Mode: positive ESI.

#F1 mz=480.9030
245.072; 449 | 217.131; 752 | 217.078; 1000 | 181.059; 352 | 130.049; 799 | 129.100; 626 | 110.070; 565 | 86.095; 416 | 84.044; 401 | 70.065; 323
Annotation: Fragments with one fitting formula: 86.095 C5H12N+, 70.065 C4H8N+. Retention time: 3.3 min.

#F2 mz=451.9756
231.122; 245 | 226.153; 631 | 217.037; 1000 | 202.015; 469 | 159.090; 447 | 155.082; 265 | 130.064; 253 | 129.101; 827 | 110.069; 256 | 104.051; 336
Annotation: No confident match or formula. Retention time: 3.3 min.

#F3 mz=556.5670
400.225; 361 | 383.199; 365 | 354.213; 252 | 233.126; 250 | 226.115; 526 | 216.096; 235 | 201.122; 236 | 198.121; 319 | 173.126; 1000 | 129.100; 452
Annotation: No annotation. Retention time: 3.3 min.

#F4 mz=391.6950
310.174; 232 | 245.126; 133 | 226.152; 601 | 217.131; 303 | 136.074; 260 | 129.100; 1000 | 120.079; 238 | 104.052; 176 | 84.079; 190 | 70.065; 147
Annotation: Fragments with one fitting formula: 84.079 C5H10N+, 70.065 C4H8N+. Retention time: 3.3 min.

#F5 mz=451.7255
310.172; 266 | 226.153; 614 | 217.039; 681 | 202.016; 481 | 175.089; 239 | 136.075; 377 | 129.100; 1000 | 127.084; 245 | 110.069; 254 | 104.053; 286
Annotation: Unassigned. Retention time: 3.3 min.

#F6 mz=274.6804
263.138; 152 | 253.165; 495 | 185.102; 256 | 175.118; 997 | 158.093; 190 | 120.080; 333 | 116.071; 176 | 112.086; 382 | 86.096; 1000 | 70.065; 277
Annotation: Fragments with one fitting formula: 70.065 C4H8N+. Retention time: 3.3 min.

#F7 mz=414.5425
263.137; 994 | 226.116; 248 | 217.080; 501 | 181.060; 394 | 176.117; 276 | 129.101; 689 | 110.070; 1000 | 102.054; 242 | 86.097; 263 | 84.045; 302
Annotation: Fragments with one fitting formula: 102.054 C4H8NO2+, 86.097 C5H12N+. Retention time: 3.3 min.

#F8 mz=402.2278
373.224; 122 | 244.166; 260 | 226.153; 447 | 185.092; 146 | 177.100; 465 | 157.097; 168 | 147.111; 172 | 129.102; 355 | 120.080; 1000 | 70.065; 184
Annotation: Fragments with one fitting formula: 147.111 C6H15N2O2+, 70.065 C4H8N+. Retention time: 3.4 min.

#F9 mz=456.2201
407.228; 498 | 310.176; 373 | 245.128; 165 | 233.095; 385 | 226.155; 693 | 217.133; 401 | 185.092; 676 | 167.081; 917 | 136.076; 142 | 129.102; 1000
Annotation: Ranked ion formulas (unconfirmed): C17H34N3O11+ (91% of fragment height). Retention time: 3.4 min.

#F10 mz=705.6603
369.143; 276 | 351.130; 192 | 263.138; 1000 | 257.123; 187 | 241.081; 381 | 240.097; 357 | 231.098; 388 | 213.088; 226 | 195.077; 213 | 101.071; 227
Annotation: Fragments with one fitting formula: 101.071 C4H9N2O+. Retention time: 3.4 min.

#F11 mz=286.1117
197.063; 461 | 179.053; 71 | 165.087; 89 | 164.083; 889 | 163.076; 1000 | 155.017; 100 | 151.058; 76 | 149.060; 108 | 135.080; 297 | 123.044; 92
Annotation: Ranked ion formulas (unconfirmed): C13H20NO4S+ (90% of fragment height). Retention time: 3.4 min.

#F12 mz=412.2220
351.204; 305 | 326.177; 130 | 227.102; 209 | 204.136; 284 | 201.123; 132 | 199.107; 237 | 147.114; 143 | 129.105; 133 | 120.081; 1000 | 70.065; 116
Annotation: Ranked ion formulas (unconfirmed): C23H30N3O4+ (85% of fragment height). Fragments with one fitting formula: 70.065 C4H8N+. Retention time: 3.4 min.

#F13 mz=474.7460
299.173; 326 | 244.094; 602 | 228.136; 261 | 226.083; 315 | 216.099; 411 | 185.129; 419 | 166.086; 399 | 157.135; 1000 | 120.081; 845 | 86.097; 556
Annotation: Fragments with one fitting formula: 86.097 C5H12N+. Retention time: 3.4 min.

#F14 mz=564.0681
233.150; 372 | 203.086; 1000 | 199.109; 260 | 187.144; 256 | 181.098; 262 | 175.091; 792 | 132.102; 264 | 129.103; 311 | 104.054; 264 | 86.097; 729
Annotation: Fragments with one fitting formula: 86.097 C5H12N+. Retention time: 3.4 min.

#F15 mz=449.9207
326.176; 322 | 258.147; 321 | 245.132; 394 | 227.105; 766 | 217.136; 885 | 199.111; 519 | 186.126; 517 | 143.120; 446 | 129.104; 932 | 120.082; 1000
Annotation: Fragments with one fitting formula: 143.120 C7H15N2O+, 129.104 C6H13N2O+. Retention time: 3.5 min.

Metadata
Organism: Mus musculus
Instrument: impact
Study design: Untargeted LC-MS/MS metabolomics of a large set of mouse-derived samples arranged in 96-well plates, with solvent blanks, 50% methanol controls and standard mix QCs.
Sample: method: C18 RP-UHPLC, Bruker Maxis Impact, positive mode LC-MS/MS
Keywords: GNPS, Metabolomics, mus musculus
